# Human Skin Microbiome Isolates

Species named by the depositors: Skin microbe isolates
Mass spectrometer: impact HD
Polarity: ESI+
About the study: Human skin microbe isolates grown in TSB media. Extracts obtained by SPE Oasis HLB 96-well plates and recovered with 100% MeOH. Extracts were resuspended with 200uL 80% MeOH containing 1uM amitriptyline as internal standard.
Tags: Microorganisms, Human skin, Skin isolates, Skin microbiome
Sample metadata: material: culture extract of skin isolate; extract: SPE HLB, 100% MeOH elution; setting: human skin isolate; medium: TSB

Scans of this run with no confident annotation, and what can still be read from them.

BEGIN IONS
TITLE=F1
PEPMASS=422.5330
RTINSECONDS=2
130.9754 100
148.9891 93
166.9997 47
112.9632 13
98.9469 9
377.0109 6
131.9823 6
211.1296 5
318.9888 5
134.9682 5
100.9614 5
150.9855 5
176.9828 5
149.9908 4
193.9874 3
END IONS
Likely inorganic or metal-containing ion.

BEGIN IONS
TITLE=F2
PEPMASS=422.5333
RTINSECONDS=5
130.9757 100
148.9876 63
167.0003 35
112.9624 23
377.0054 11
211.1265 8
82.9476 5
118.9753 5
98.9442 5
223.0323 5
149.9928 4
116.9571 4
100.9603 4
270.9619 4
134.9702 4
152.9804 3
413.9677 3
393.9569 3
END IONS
Likely inorganic or metal-containing ion.

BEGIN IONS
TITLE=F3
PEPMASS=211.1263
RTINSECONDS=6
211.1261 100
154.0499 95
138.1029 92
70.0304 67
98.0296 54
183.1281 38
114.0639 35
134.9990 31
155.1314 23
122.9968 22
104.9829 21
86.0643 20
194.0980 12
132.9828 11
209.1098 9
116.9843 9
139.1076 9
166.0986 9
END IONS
No annotation.

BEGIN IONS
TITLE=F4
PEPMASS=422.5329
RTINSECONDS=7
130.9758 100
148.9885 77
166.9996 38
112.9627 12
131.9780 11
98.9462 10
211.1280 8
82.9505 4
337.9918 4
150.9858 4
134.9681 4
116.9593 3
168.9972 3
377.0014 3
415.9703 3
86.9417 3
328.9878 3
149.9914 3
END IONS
Likely inorganic or metal-containing ion.

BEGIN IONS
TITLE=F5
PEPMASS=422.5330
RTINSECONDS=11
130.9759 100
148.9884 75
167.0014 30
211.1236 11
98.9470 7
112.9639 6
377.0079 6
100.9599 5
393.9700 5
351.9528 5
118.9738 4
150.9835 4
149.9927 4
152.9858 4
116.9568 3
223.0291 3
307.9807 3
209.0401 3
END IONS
Likely inorganic or metal-containing ion.

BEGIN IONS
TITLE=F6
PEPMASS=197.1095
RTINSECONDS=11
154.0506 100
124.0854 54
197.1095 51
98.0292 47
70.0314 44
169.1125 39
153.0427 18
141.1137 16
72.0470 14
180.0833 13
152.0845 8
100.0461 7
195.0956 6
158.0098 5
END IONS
Mass differences fit NH3 to 180.0833.

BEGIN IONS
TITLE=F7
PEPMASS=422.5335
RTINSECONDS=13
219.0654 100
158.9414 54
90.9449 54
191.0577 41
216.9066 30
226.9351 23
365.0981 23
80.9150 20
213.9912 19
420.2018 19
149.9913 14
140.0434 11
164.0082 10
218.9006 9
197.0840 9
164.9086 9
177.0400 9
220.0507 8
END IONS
Likely inorganic or metal-containing ion. A better scan would help confirm this.

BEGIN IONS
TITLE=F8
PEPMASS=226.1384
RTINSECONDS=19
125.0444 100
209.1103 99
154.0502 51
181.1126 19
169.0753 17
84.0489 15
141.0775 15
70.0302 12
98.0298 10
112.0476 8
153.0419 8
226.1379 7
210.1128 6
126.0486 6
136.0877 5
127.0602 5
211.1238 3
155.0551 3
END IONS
Mass differences fit NH3 to 209.1103.
